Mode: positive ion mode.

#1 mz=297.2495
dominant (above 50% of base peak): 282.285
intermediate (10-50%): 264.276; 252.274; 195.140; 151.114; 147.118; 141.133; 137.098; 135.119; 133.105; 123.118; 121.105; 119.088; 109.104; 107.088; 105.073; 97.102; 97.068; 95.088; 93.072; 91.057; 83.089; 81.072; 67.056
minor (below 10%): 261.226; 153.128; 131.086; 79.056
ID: Low-mass fragments fit 97.102 C7H13+, 95.088 C7H11+, 93.072 C7H9+, 79.056 C6H7+, 67.056 C5H7+. Retention time: 6.2 min.

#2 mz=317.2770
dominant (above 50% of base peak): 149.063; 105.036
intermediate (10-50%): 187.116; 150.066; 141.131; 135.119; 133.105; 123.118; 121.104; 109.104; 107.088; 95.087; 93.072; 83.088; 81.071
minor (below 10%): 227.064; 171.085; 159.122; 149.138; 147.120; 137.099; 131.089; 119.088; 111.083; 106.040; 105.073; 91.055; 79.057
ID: Low-mass fragments fit 95.087 C7H11+, 93.072 C7H9+, 81.071 C6H9+. Retention time: 6.2 min.

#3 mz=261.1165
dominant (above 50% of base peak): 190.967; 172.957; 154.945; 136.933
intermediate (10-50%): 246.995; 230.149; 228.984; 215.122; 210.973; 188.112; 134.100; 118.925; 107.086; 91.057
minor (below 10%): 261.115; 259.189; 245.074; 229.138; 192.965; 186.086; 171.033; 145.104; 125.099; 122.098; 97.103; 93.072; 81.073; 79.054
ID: Low-mass fragments fit 122.098 C8H12N+, 107.086 C8H11+, 97.103 C7H13+. Retention time: 6.1 min.

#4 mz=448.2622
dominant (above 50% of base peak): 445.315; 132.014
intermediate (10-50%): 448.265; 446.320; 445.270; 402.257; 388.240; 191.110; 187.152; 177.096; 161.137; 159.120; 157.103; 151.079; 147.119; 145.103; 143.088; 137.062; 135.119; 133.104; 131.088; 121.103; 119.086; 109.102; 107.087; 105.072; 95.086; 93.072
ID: Losses from the precursor: CH2O2 to 402.257, C2H4O2 to 388.240. Low-mass fragments fit 135.119 C10H15+, 109.102 C8H13+, 107.087 C8H11+, 95.086 C7H11+, 93.072 C7H9+. Retention time: 5.9 min.

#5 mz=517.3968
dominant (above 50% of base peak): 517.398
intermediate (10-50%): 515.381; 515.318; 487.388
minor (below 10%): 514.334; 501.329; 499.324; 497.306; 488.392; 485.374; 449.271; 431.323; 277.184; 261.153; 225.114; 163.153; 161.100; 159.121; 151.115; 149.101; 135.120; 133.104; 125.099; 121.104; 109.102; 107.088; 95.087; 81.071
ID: Losses from the precursor: CH2O to 487.388. Low-mass fragments fit 109.102 C8H13+. Retention time: 5.9 min.

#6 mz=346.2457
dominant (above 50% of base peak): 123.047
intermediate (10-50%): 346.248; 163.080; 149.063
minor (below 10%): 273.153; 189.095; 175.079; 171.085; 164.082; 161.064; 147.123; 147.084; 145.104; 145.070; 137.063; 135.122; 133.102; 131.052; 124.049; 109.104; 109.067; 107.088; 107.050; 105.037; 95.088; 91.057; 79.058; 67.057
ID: Candidate ion formulas, none certain: C18H36NO3S+ (score 0.09, explains 83%). Low-mass fragments fit 95.088 C7H11+. Retention time: 5.9 min.

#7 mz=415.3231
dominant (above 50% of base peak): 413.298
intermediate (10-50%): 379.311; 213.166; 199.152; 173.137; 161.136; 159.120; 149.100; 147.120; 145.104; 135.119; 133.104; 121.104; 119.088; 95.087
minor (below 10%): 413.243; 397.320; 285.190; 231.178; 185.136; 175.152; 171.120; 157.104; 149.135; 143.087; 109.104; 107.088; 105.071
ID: Ion formula probably C27H43O3+. Some main peaks are unassigned, so the spectrum may be mixed. Retention time: 5.8 min.

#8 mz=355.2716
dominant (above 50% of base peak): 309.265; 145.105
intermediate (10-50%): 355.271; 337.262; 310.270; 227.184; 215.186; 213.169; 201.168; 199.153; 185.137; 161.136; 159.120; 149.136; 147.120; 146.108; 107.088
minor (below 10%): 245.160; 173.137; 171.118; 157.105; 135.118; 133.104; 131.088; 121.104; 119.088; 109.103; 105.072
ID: Losses from the precursor: H2O to 337.262, CH2O2 to 309.265. Low-mass fragments fit 135.118 C10H15+. Retention time: 5.7 min.

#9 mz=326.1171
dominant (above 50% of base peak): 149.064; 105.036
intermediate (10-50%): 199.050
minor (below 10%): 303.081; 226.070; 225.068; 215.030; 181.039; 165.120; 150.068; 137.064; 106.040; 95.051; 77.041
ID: Candidate ion formulas, none certain: C14H20N3O4S+ (score 0.24, explains 89%). Retention time: 6.0 min.

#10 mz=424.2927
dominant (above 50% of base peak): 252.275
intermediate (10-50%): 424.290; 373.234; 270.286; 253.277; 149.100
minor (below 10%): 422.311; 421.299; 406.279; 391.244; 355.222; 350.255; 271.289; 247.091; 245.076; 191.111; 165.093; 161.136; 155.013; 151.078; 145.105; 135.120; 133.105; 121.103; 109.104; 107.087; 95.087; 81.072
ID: Low-mass fragments fit 121.103 C9H13+, 95.087 C7H11+. Retention time: 6.2 min.

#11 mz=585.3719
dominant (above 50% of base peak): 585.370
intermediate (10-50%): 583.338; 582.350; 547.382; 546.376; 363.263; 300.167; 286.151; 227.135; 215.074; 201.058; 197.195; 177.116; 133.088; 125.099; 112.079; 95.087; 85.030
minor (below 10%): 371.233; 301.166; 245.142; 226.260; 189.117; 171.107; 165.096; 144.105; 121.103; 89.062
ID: Low-mass fragments fit 95.087 C7H11+, 85.030 C4H5O2+. Retention time: 5.9 min.

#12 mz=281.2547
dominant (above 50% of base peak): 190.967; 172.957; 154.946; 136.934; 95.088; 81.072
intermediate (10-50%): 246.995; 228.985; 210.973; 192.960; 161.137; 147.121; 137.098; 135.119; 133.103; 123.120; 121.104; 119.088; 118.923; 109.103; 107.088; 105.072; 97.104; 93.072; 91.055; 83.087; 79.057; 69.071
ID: Low-mass fragments fit 69.071 C5H9+. Retention time: 6.1 min.

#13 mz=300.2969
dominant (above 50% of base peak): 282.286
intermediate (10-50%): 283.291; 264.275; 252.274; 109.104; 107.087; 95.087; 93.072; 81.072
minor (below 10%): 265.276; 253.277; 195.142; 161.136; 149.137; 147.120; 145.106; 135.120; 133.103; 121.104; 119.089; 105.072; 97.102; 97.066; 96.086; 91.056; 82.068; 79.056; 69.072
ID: Losses from the precursor: H2O to 282.286, 2 H2O to 264.275. Low-mass fragments fit 97.102 C7H13+, 95.087 C7H11+, 93.072 C7H9+, 79.056 C6H7+. Retention time: 6.2 min.

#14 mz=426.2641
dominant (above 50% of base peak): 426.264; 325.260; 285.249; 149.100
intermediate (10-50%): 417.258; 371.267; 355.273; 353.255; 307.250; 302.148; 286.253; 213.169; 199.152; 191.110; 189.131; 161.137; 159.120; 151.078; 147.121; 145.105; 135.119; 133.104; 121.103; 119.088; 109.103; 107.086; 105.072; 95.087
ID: Low-mass fragments fit 121.103 C9H13+, 109.103 C8H13+, 95.087 C7H11+. Retention time: 5.7 min.

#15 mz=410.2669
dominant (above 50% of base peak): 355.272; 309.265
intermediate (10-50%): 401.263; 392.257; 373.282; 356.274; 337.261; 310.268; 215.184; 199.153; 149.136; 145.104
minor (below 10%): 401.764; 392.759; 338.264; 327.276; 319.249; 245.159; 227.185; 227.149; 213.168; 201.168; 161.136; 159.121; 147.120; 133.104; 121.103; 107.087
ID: Losses from the precursor: H2O to 392.257. Low-mass fragments fit 121.103 C9H13+, 107.087 C8H11+. Retention time: 5.6 min.

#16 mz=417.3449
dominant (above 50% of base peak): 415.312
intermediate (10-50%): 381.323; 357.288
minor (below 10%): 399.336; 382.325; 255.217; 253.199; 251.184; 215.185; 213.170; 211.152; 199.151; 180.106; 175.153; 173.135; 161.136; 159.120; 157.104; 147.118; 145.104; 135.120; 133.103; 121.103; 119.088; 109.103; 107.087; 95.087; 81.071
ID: Losses from the precursor: 2 H2O to 381.323. Low-mass fragments fit 109.103 C8H13+, 107.087 C8H11+, 95.087 C7H11+. Retention time: 5.5 min.

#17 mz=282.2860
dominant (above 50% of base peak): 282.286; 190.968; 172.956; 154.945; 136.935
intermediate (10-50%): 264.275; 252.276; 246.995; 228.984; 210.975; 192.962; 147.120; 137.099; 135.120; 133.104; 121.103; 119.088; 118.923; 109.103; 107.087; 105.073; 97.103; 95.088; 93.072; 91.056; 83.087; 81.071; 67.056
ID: Losses from the precursor: H2O to 264.275, CH2O to 252.276. Low-mass fragments fit 81.071 C6H9+. Retention time: 6.2 min.

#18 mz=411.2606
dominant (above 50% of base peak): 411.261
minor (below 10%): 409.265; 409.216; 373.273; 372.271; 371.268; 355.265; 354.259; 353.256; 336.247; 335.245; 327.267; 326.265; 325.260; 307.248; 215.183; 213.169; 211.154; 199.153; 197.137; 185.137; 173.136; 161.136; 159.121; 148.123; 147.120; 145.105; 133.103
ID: Losses from the precursor: C3H2O3 to 325.260. Retention time: 5.7 min.

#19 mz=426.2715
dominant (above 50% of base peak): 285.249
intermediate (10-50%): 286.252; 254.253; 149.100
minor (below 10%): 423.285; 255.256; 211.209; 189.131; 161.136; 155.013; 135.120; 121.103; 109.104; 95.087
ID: Losses from the precursor: C2H8NO4P to 285.249. Low-mass fragments fit 95.087 C7H11+. Retention time: 5.8 min.

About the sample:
Sample origin: Homo sapiens
Mass spectrometer: impact
Study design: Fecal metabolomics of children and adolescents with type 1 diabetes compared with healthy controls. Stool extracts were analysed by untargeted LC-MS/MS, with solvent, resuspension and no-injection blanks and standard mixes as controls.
Extract: methanol-water (1:1)
Method: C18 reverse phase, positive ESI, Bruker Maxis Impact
Clinical group: type 1 diabetes
Material: feces
Project: SEED Grants - - Fecal
Repository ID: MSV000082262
